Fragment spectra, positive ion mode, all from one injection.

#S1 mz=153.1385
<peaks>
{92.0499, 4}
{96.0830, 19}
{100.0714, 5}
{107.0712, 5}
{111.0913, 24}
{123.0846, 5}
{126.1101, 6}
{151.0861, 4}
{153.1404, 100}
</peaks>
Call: Neutral losses: C3H6 to 111.0913. Fragments with one fitting formula: 111.0913 C6H11N2+. Retention 6.7 min.

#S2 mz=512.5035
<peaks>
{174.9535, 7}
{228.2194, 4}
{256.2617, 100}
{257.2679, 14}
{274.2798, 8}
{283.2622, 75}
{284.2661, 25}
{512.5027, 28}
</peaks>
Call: Ion formula C32H66NO3+; adduct and structure open. This scan alone may not settle the call. Retention 6.7 min.

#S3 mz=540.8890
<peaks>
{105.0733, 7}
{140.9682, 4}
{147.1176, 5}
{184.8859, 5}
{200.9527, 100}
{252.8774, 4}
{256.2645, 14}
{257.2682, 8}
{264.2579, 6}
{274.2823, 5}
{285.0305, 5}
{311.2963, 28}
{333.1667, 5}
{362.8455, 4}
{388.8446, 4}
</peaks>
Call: Likely inorganic or metal-containing ion. Retention 6.8 min.

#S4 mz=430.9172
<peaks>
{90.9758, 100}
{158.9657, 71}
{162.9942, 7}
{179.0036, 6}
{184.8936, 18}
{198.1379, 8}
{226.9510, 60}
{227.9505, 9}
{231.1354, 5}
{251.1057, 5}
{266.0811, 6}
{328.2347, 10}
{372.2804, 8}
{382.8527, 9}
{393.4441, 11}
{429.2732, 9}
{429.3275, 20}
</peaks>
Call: Likely inorganic or metal-containing ion. Retention 6.8 min.

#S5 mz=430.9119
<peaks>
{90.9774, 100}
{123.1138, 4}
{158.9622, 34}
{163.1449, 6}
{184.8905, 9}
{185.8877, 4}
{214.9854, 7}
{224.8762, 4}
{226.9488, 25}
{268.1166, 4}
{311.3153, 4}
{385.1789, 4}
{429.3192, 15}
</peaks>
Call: Reads as salt cluster ion (C6H6O12Na7+). Retention 6.8 min.

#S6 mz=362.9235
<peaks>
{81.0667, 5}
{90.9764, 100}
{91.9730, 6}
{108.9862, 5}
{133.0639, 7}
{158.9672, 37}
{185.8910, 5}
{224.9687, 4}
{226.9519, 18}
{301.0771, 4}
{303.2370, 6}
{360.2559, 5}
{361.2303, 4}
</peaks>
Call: Likely inorganic or metal-containing ion. Retention 6.8 min.

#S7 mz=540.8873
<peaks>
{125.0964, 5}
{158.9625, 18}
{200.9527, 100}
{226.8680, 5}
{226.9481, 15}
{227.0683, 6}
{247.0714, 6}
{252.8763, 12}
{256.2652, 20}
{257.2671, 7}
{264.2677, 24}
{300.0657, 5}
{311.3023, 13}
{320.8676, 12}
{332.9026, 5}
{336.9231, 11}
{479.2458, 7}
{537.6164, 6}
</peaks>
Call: Likely inorganic or metal-containing ion. This scan alone may not settle the call. Retention 6.8 min.

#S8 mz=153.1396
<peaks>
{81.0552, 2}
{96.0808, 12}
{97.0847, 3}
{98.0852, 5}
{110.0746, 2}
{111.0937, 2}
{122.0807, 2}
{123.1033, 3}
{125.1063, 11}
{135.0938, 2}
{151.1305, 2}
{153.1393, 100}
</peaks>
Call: Ion formula C9H17N2+; adduct and structure open. This scan alone may not settle the call. Retention 6.8 min.

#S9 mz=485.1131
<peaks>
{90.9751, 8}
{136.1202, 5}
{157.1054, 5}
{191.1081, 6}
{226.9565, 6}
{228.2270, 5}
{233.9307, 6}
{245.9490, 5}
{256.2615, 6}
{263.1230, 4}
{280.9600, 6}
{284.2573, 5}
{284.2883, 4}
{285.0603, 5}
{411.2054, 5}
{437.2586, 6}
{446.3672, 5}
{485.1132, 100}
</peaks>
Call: Ion formula C23H21F3N2NaO3S+; adduct and structure open. Another ion of the same compound would help confirm this. Retention 6.8 min.

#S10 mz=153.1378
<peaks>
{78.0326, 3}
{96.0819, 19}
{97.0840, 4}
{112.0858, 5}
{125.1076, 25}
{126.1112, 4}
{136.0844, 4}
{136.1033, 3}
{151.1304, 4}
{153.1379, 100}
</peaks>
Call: Ion formula C9H17N2+; adduct and structure open. This scan alone may not settle the call. Retention 6.8 min.

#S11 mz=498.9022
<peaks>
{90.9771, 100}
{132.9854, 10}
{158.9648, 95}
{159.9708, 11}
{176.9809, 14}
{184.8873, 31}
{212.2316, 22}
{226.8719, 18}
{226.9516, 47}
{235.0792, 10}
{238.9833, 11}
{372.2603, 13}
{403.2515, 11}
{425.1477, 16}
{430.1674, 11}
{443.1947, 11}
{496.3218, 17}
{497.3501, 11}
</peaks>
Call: Likely inorganic or metal-containing ion. This scan alone may not settle the call. Retention 6.8 min.

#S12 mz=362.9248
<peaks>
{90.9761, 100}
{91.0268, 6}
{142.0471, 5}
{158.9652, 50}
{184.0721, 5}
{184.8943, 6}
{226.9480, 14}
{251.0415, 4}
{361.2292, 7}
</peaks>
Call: Likely inorganic or metal-containing ion. Retention 6.9 min.

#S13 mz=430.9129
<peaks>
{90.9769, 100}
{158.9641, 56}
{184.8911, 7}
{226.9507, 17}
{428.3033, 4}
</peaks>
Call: Reads as salt cluster ion (C6H6O12Na7+). Retention 7.0 min.

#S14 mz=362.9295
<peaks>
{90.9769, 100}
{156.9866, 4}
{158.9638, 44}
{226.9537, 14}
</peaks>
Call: Reads as salt cluster ion (C2H9O10SNa6+). Retention 7.0 min.

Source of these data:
Instrument: maXis
Run details: run type: medium control; time: 72 h anaerobic incubation; extract: methanol; method: polar C18 reverse phase, positive ESI, maXis Q-ToF; medium: fecal culture medium with bile salts; strain: Bacteroides sp. D2
Study: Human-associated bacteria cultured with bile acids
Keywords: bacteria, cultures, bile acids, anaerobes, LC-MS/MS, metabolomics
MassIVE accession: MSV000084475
